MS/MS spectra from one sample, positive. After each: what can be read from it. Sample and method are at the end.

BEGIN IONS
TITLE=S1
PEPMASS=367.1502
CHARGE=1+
229.098 100 C13H13N2O2+
188.071 93 C11H10NO2+
146.060 56 C9H8NO+
332.112 44 C17H18NO6+ (H2O + NH3 lost)
349.139 40 C17H21N2O6+ (H2O lost)
144.081 36 C10H10N+
156.081 30 C11H10N+
276.124 26
132.081 15 C9H10N+
130.065 15 C9H8N+
258.112 13 C15H16NO3+
131.034 10 C5H7O4+
85.028 10 C4H5O2+
170.060 9 C11H8NO+
183.092 9 C12H11N2+
218.065 8 C8H12NO6+
237.975 7
110.977 7
END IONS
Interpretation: [M+H]+ of C17H22N2O7; probably 1-beta-D-Glucopyranosyl-L-tryptophan, NC(Cc1cn(C2OC(CO)C(O)C(O)C2O)c2ccccc12)C(=O)O or a near isomer. RT 0.8 min.
Possible structures for C17H22N2O7 [M+H]+ (probability): Tryptophan 2-C-mannoside, NC(Cc1c(C2OC(CO)C(O)C(O)C2O)[nH]c2ccccc12)C(=O)O, p=30%; 1-beta-D-Glucopyranosyl-L-tryptophan, NC(Cc1cn(C2OC(CO)C(O)C(O)C2O)c2ccccc12)C(=O)O, p=22%; O=C(O)C1Cc2c([nH]c3ccccc23)C(C(O)C(O)C(O)C(O)CO)N1, p=3%; not listed, p=45%

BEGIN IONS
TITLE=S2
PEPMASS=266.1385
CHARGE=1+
85.028 100 C4H5O2+
266.139 33 C14H20NO4+ precursor
130.050 12 C5H8NO3+
142.867 6
END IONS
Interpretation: Ion formula probably C14H20NO4+. RT 2.1 min.

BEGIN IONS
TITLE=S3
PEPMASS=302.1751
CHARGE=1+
302.174 100 C18H24NO3+ precursor
85.028 38 C4H5O2+
123.044 32 C7H7O2+
112.099 30
112.075 23 C6H10NO+
201.056 21
179.130 14 C11H17NO+•
86.096 13 C5H12N+
70.065 6 C4H8N+
60.081 4 C3H10N+
84.081 3 C5H10N+
276.843 3
140.007 3
69.070 2 C5H9+
END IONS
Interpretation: Ion formula probably C18H24NO3+. RT 4.1 min.
Possible structures for C18H23NO3 [M+H]+ (probability): O=C(C=CC=CCCc1ccc(O)c(O)c1)N1CCCCC1 (in silico), p=16%; not listed, p=84%

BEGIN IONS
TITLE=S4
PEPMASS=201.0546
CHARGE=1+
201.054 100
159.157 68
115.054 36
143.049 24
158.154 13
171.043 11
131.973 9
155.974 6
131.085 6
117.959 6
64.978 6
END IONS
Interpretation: Ion formula C12H9O3+; adduct and structure open. This scan alone may not settle the call. RT 4.6 min.

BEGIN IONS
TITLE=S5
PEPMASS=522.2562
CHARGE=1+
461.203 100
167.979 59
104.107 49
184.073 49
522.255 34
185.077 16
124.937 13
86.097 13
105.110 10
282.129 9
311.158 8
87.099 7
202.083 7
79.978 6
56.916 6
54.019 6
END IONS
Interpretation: By mass alone: 104.107 C5H14NO+, 86.097 C5H12N+. Possible markers: 104.107 (choline). RT 6.0 min.

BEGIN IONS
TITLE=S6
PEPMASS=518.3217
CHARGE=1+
104.107 100 C5H14NO+
459.248 36 C21H41NaO7P+ (C3H9N lost)
146.981 12 C2H5NaO4P+
86.097 11 C5H12N+
229.882 5
380.739 5
95.125 5
226.198 5
END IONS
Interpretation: Probably LPC 16:0, C24H50NO7P, as [M+Na]+. RT 6.2 min.

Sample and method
Species: Homo sapiens
Acquired on: Q Exactive
Sample metadata: extract: methanol-water (4:1); method: C18 positive mode Q Exactive; clinical group: sleep deprivation; time: Visit2; sampling clock time: 5:20; material: blood plasma
Title: ONR Primary - Human-Plasma
